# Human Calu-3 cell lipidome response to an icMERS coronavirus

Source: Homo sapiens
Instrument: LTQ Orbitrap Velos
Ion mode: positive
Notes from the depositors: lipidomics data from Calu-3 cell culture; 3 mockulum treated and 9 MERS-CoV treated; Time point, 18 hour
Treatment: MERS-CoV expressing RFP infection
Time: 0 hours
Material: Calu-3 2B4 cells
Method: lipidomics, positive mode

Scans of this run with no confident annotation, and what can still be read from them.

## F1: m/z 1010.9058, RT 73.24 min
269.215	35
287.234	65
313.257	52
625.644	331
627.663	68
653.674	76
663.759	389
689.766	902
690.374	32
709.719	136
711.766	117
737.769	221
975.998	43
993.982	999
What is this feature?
Best ion formula, uncertain: C65H120NO6+.

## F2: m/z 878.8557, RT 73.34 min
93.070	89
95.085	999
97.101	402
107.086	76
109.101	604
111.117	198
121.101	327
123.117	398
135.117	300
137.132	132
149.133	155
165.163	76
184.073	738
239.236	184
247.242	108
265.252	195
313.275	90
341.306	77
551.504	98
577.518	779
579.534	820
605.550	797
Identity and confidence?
Fragments with one fitting formula: 165.163 C12H21+, 149.133 C11H17+, 137.132 C10H17+, 135.117 C10H15+, 123.117 C9H15+, 121.101 C9H13+, 111.117 C8H15+, 109.101 C8H13+, 107.086 C8H11+, 97.101 C7H13+, 95.085 C7H11+, 93.070 C7H9+. No formula scored well. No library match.

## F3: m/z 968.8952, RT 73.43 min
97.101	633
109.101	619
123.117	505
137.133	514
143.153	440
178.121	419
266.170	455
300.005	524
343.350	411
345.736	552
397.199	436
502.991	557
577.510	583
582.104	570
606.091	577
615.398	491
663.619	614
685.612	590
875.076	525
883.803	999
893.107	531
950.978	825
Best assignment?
Best ion formula, uncertain: C63H118NO5+. This scan alone may not settle the call.
